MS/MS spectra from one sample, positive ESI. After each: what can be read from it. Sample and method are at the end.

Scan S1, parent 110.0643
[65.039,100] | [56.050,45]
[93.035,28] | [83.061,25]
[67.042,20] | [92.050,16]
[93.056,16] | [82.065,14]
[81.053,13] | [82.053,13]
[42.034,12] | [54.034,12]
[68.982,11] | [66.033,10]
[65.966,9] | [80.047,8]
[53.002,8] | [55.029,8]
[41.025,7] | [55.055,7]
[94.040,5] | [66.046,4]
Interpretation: Unknown.

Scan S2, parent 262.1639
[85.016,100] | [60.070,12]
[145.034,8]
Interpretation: Formula candidates: C12H24NO5+ 0.08.

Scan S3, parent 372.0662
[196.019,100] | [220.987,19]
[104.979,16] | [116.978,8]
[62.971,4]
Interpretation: Formula candidates: C15H19NO6PS+ 0.30.

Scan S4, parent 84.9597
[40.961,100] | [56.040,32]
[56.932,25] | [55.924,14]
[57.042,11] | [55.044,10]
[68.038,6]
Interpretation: Likely inorganic or metal-containing ion. (p = 0.80).

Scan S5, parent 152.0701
[110.060,100] C6H8NO+ | [93.033,26] C6H5O+ (piece *c1ccc(O)cc1)
[43.018,25] C2H3O+ | [92.049,23] C6H6N+
[65.038,21] C5H5+ | [95.062,8]
[42.034,7] C2H4N+ | [152.069,7] precursor
[82.064,7] C5H8N+ | [97.041,6]
[93.056,6] | [107.048,6]
Interpretation: [M+H]+ of C8H9NO2, probably Acetaminophen, CC(=O)Nc1ccc(O)cc1. (p = 0.90).
Chance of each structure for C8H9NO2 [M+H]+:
  Acetaminophen, CC(=O)Nc1ccc(O)cc1 90%
  something else 10%

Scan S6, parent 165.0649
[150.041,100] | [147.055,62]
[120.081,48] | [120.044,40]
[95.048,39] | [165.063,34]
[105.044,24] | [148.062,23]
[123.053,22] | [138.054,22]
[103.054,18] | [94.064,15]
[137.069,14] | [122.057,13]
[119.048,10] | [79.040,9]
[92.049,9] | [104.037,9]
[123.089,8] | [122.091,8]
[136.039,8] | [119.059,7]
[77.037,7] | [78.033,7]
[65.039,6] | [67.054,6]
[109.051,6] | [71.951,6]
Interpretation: Neutral losses: H2O to 147.055, C2H2O to 123.053, CH3NO to 120.044, C2H4O2 to 105.044. Low-mass fragments fit 109.051 C4H5N4+, 105.044 C6H5N2+, 92.049 C6H6N+, 78.033 C5H4N+, 67.054 C5H7+, 65.039 C5H5+.

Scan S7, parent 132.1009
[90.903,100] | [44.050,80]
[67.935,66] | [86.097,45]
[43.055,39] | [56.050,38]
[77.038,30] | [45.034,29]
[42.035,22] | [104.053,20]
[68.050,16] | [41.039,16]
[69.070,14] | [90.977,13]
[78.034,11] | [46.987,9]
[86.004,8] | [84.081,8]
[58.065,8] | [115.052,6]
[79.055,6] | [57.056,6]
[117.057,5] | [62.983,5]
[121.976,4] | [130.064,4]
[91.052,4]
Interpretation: Neutral losses: C3H9NO2 to 41.039. Low-mass fragments fit 84.081 C5H10N+, 69.070 C5H9+, 58.065 C3H8N+, 56.050 C3H6N+, 41.039 C3H5+.

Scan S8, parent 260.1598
[202.117,100] | [84.045,55] C4H6NO+
[70.065,51] C4H8N+ | [86.096,49] C5H12N+
[46.066,47] C2H8N+ | [88.076,37] C4H10NO+
[83.060,34] C4H7N2+ | [196.144,31] C10H18N3O+
[88.084,28] | [85.066,20] C5H9O+
[106.112,19] | [71.060,18] C3H7N2+
[71.048,16] | [130.064,16]
[242.143,15] | [84.081,14] C5H10N+
[155.067,14] | [132.099,13]
[144.010,11] | [197.126,11]
[140.118,11] C7H14N3+ | [76.022,11]
[129.062,11] | [130.085,10]
[214.153,10] | [44.050,10] C2H6N+
[104.906,9] | [132.974,8]
Interpretation: Ion formula probably C11H22N3O4+. A better scan would help confirm this. (p = 0.80).

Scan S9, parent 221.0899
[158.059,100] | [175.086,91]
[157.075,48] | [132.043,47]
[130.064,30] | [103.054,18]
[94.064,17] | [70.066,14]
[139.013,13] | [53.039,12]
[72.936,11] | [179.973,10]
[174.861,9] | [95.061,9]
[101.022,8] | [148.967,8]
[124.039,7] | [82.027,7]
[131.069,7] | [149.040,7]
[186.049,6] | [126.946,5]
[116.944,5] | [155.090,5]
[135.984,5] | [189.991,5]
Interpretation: Neutral losses: CH2O2 + H2O to 157.075. Low-mass fragments fit 124.039 C6H6NO2+, 103.054 C8H7+, 95.061 C5H7N2+, 53.039 C4H5+.

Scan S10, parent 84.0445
[56.050,100] C3H6N+ | [41.039,49] C3H5+
[42.035,43] C2H4N+ | [69.058,16]
[56.979,10] | [84.042,9]
[65.039,7] | [43.042,7]
[56.941,7] | [44.980,6]
[57.032,6] C3H5O+ | [42.985,5]
[67.934,4]
Interpretation: Ion formula probably C4H6NO+. The call may need more than this one scan. (p = 0.68).

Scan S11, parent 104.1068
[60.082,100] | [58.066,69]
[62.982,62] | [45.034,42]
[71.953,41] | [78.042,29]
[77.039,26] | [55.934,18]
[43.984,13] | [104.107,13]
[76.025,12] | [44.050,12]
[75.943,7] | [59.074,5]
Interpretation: Neutral losses: C2H6O to 58.066, C3H9N to 45.034. Low-mass fragments fit 44.050 C2H6N+.

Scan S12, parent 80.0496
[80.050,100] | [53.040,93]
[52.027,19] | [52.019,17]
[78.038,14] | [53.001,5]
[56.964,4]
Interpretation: Ion formula probably C5H6N+. The call may need more than this one scan.

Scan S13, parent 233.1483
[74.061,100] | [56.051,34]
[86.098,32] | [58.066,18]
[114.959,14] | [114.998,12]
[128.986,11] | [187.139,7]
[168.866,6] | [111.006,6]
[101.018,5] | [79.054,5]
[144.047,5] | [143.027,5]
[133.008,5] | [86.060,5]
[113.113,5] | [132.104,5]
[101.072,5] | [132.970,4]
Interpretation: Ion formula probably C10H21N2O4+.

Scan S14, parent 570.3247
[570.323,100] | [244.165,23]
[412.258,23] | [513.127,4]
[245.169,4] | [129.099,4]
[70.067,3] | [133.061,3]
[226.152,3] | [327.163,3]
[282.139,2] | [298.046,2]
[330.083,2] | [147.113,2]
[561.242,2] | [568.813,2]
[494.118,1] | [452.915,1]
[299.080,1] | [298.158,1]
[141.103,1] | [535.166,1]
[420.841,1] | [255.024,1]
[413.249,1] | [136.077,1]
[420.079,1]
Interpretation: Low-mass fragments fit 147.113 C6H15N2O2+, 141.103 C7H13N2O+.

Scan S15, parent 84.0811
[56.050,100] C3H6N+ | [84.081,93] precursor
[55.055,48] C4H7+ | [42.035,40] C2H4N+
[41.039,40] C3H5+ | [43.042,20]
[68.050,12] C4H6N+ | [53.939,11]
[54.035,10] | [81.960,10]
[67.936,9] | [55.949,8]
[69.059,6] | [57.053,6]
[56.940,4]
Interpretation: Ion formula probably C5H10N+. The call may need more than this one scan. (p = 0.66).

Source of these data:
Sample origin: Homo sapiens
MS platform: 6545 Q-TOF LC/MS
Project: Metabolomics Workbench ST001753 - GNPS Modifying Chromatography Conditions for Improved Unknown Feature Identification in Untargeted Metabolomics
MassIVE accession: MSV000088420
